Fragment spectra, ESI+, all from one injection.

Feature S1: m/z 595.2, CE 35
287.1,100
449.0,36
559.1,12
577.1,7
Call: Tentative composition C27H31O15+. The call may need more than this one scan. Confidence 0.84. tR 32.0 min.

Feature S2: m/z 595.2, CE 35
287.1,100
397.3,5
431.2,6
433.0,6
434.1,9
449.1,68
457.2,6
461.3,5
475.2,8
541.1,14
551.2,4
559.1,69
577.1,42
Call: Tentative composition C27H31O15+. The call may need more than this one scan. tR 32.0 min.

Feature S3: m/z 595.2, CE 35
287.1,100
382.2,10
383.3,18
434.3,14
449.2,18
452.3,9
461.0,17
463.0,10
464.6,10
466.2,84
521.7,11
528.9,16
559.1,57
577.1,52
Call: Tentative composition C27H31O15+. The call may need more than this one scan. tR 32.2 min.

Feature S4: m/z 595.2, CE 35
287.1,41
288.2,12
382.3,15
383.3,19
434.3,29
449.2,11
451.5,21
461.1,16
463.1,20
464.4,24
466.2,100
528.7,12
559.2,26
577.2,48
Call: Tentative composition C27H31O15+. The call may need more than this one scan. tR 32.3 min.

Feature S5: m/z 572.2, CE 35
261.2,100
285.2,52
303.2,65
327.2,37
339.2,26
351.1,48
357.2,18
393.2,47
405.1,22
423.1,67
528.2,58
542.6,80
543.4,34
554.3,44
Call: Tentative composition C26H38NO13+. The call may need more than this one scan. tR 32.3 min.

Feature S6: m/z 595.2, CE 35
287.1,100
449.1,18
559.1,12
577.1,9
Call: Tentative composition C27H31O15+. The call may need more than this one scan. Confidence 0.84. tR 32.3 min.

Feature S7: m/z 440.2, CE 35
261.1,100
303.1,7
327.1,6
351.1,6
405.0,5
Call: Tentative composition C21H30NO9+. The call may need more than this one scan. Confidence 0.62. tR 33.3 min.

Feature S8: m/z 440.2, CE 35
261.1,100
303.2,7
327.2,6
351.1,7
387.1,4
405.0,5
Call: Tentative composition C21H30NO9+. The call may need more than this one scan. Confidence 0.57. tR 33.3 min.

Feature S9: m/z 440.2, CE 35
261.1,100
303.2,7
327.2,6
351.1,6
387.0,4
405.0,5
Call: Tentative composition C21H30NO9+. The call may need more than this one scan. tR 33.3 min.

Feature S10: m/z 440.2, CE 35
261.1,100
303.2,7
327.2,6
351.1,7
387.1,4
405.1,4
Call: Tentative composition C21H30NO9+. The call may need more than this one scan. Confidence 0.58. tR 33.3 min.

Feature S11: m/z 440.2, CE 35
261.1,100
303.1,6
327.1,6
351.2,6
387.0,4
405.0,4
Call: Tentative composition C21H30NO9+. The call may need more than this one scan. tR 33.4 min.

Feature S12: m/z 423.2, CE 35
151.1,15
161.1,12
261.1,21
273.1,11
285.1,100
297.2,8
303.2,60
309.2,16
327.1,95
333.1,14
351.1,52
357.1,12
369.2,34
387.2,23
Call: Tentative composition C21H27O9+. The call may need more than this one scan. tR 33.4 min.

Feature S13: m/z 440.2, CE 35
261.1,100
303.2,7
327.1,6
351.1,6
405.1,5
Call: Tentative composition C21H30NO9+. The call may need more than this one scan. Confidence 0.57. tR 33.4 min.

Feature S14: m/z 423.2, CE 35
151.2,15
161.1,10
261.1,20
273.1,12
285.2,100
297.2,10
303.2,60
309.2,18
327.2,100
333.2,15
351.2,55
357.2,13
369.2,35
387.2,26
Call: Tentative composition C21H27O9+. The call may need more than this one scan. tR 33.4 min.

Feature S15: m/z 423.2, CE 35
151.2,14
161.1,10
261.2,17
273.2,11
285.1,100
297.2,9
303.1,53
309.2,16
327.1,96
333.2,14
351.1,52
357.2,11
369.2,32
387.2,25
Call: Tentative composition C21H27O9+. The call may need more than this one scan. tR 33.4 min.

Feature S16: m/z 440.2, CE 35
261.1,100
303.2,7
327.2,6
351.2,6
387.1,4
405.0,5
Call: Tentative composition C21H30NO9+. The call may need more than this one scan. tR 33.4 min.

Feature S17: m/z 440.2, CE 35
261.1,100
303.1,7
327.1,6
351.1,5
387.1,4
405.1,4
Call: Tentative composition C21H30NO9+. The call may need more than this one scan. tR 33.4 min.

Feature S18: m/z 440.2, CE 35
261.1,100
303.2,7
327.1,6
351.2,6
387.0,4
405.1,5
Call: Tentative composition C21H30NO9+. The call may need more than this one scan. tR 33.5 min.

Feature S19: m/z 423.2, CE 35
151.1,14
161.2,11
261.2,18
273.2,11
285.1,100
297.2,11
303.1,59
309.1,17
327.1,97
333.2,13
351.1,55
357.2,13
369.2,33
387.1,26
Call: Tentative composition C21H27O9+. The call may need more than this one scan. tR 33.5 min.

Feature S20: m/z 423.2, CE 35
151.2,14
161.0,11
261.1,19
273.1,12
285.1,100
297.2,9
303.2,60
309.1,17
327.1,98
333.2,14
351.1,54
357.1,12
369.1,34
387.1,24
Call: Tentative composition C21H27O9+. The call may need more than this one scan. tR 33.5 min.

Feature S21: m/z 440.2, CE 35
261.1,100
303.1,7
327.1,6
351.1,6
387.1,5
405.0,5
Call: Tentative composition C21H30NO9+. The call may need more than this one scan. Confidence 0.57. tR 33.5 min.

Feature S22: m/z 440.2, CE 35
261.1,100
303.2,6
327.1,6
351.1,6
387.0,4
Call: Tentative composition C21H30NO9+. The call may need more than this one scan. tR 33.5 min.

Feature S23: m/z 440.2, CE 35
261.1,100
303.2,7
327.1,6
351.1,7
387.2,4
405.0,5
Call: Tentative composition C21H30NO9+. The call may need more than this one scan. Confidence 0.59. tR 33.6 min.

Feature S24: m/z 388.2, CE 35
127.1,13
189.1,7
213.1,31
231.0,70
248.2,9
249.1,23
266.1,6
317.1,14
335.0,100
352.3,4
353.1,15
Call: Tentative composition C17H26NO9+. The call may need more than this one scan. tR 33.6 min.

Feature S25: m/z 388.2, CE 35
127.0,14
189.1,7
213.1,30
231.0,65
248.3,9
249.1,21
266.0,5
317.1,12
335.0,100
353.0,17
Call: Tentative composition C17H26NO9+. The call may need more than this one scan. tR 33.6 min.

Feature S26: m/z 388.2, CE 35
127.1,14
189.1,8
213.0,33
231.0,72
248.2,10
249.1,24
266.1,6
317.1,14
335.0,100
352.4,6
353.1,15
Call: Tentative composition C17H26NO9+. The call may need more than this one scan. tR 33.7 min.

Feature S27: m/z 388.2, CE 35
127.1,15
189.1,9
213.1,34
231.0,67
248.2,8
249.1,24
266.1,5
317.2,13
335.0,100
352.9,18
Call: Tentative composition C17H26NO9+. The call may need more than this one scan. tR 33.7 min.

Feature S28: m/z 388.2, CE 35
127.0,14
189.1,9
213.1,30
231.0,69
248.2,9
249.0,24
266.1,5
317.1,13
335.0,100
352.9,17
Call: Tentative composition C17H26NO9+. The call may need more than this one scan. tR 33.8 min.

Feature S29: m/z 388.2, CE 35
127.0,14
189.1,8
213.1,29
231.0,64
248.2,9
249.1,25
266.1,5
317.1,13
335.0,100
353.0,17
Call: Tentative composition C17H26NO9+. The call may need more than this one scan. tR 33.8 min.

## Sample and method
Listed for the study as a whole: Glycyrrhiza glabra, Glycyrrhiza pallidiflora, Glycyrrhiza uralensis
Mass spectrometer: LTQ-FT (Thermo Fisher Scientific)
Sample: organism: Glycyrrhiza glabra; tissue: leaf; isolate: KDRI2022_SE34_GG0001
Data set: Comparison of leaf metabolits among Glycyrrhiza species
